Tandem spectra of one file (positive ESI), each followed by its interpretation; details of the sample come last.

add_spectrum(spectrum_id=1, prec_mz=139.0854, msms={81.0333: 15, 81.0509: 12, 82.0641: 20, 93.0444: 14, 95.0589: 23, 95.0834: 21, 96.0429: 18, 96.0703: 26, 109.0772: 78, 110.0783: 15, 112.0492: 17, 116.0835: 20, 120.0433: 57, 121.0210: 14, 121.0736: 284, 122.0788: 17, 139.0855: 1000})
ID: Ion formula C7H11N2O+; adduct and structure open. A better scan would help confirm this. Eluted at 73 s.

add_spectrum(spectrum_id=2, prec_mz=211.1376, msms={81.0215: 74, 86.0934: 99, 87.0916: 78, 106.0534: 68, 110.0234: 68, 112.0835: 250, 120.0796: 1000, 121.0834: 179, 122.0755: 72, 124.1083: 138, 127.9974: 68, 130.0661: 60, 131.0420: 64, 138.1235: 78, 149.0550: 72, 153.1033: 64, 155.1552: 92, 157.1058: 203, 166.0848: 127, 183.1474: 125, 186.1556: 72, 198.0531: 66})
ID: Mass differences fit 3 H2O to 157.1058. No formula scored well. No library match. Eluted at 75 s.

add_spectrum(spectrum_id=3, prec_mz=322.1756, msms={86.0959: 32, 105.0698: 33, 110.0690: 32, 120.0797: (1000, "C8H10N+"), 219.1475: (441, "C13H19N2O+ (loss of C3H5NO3)"), 220.1517: 77, 223.1075: (483, "C11H15N2O3+ (loss of C5H9NO)"), 247.1401: 139, 272.1627: 32, 287.1470: 32, 320.1510: 31})
ID: Likely Val-Phe-Gly, CC(C)C(N)C(=O)NC(Cc1ccccc1)C(=O)NCC(=O)O or a close isomer (C16H23N3O4, [M+H]+). Estimated probability 0.77. Eluted at 70 s.
Chance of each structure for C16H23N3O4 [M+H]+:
- Val-Phe-Gly, CC(C)C(N)C(=O)NC(Cc1ccccc1)C(=O)NCC(=O)O (77%)
- not listed (23%)

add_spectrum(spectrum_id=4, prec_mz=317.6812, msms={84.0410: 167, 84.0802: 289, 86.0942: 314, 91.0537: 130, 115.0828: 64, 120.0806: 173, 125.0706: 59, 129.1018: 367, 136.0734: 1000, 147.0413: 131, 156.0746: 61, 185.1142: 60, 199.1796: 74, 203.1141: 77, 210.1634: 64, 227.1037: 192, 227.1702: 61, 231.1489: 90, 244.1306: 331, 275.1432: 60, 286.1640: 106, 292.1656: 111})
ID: Fragments with one fitting formula: 84.0802 C5H10N+. No formula scored well. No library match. Eluted at 76 s.

add_spectrum(spectrum_id=5, prec_mz=261.1235, msms={84.0789: (64, "C5H10N+ (loss of C9H7NO3)"), 86.0954: (135, "C5H12N+ (loss of C9H5NO3)"), 91.0532: (60, "C7H7+ (loss of C7H10N2O3)"), 107.0469: 245, 110.0687: 76, 120.0812: (104, "C8H10N+ (loss of C6H7NO3)"), 129.1020: (61, "C6H13N2O+ (loss of C8H4O2)"), 130.0564: 59, 136.0750: (333, "C8H10NO+ (loss of C6H7NO2)"), 146.0583: (105, "C9H8NO+ (loss of C5H9NO2)"), 147.0430: (49, "C9H7O2+ (loss of C5H10N2O)"), 155.0800: (131, "C7H11N2O2+ (loss of C7H6O)"), 156.0776: 55, 157.1334: 68, 175.0838: 47, 188.0697: (168, "C11H10NO2+ (loss of C3H7NO)"), 197.1299: 136, 203.0821: (89, "C11H11N2O2+ (loss of C3H6O)"), 233.1272: (125, "C13H17N2O2+ (loss of CO)"), 244.1640: 100, 245.0922: (322, "C13H13N2O3+ (loss of CH4)"), 261.1222: (1000, "C14H17N2O3+ (precursor)")})
ID: Likely cyclo(tyrosyl-prolyl), O=C1NC(Cc2ccc(O)cc2)C(=O)N2CCCC12 or a close isomer (C14H16N2O3, [M+H]+). Estimated probability 0.71. Eluted at 77 s.
Chance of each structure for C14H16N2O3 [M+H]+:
- cyclo(tyrosyl-prolyl), O=C1NC(Cc2ccc(O)cc2)C(=O)N2CCCC12 (71%)
- not listed (29%)

add_spectrum(spectrum_id=6, prec_mz=259.1072, msms={84.0430: (130, "C4H6NO+ (loss of C10H9NO2)"), 84.0790: (91, "C5H10N+ (loss of C9H5NO3)"), 86.0952: 245, 91.0522: 114, 110.0734: 77, 113.1054: 68, 116.0446: 47, 118.0641: (77, "C8H8N+ (loss of C6H7NO3)"), 120.0796: (1000, "C8H10N+ (loss of C6H5NO3)"), 121.0837: 65, 129.0994: 166, 144.0769: 107, 146.0601: (65, "C9H8NO+ (loss of C5H7NO2)"), 147.1109: 57, 186.0903: (83, "C12H12NO+ (loss of C2H3NO2)"), 188.0683: (145, "C11H10NO2+ (loss of C3H5NO)"), 203.0772: 130, 215.1142: 47, 231.1122: (269, "C13H15N2O2+ (loss of CO)"), 232.1114: 75, 245.0915: (151, "C13H13N2O3+ (loss of CH2)"), 259.1085: (98, "C14H15N2O3+ (precursor)")})
ID: Ion formula probably C14H15N2O3+. Estimated probability 0.64. Eluted at 75 s.

add_spectrum(spectrum_id=7, prec_mz=262.1187, msms={84.0811: (193, "C5H10N+ (loss of C8H6N2O3)"), 86.0952: (419, "C5H12N+ (loss of C8H4N2O3)"), 91.0532: (355, "C7H7+ (loss of C6H9N3O3)"), 110.0703: (134, "C5H8N3+ (loss of C8H8O3)"), 118.0654: (121, "C8H8N+ (loss of C5H8N2O3)"), 120.0844: 129, 129.1001: 111, 130.0634: (106, "C9H8N+ (loss of C4H8N2O3)"), 132.0813: (136, "C9H10N+ (loss of C4H6N2O3)"), 136.0729: (256, "C3H10N3O3+ (loss of C10H6)"), 144.0796: (129, "C10H10N+ (loss of C3H6N2O3)"), 146.0614: (216, "C9H8NO+ (loss of C4H8N2O2)"), 147.1128: 230, 157.1324: 377, 158.0826: 131, 175.0857: (421, "C10H11N2O+ (loss of C3H5NO2)"), 188.0690: (653, "C11H10NO2+ (loss of C2H6N2O)"), 197.1277: 350, 203.0791: (270, "C11H11N2O2+ (loss of C2H5NO)"), 244.1674: 409, 245.0902: (1000, "C13H13N2O3+ (loss of NH3)"), 246.0920: 248})
ID: Tentatively Glycyl-tryptophan, NCC(=O)NC(Cc1c[nH]c2ccccc12)C(=O)O or a related isomer (C13H15N3O3, [M+H]+). Estimated probability 0.50. Eluted at 73 s.
Chance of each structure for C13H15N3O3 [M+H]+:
- Glycyl-tryptophan, NCC(=O)NC(Cc1c[nH]c2ccccc12)C(=O)O (25%)
- Trp-gly, NC(Cc1c[nH]c2ccccc12)C(=O)NCC(=O)O (6%)
- not listed (69%)

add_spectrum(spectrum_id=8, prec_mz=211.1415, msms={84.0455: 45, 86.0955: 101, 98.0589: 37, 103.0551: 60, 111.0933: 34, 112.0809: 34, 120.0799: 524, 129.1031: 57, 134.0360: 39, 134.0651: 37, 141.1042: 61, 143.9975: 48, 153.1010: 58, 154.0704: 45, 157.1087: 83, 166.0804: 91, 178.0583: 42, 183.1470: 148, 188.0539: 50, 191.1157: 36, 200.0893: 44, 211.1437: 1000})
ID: Mass differences fit CO to 183.1470, 3 H2O to 157.1087. Fragments with one fitting formula: 129.1031 C6H13N2O+, 86.0955 C5H12N+. No formula scored well. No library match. Eluted at 74 s.

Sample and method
Organism or sample type: Staphylococcus haemolyticus
Instrument: maXis 4G
Preparation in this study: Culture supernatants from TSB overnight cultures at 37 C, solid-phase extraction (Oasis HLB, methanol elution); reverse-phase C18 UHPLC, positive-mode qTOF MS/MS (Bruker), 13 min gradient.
Sample: extract: solid-phase extraction, methanol eluate; medium: tryptic soy broth; material: culture supernatant
Data set: AMG Bloom Attack
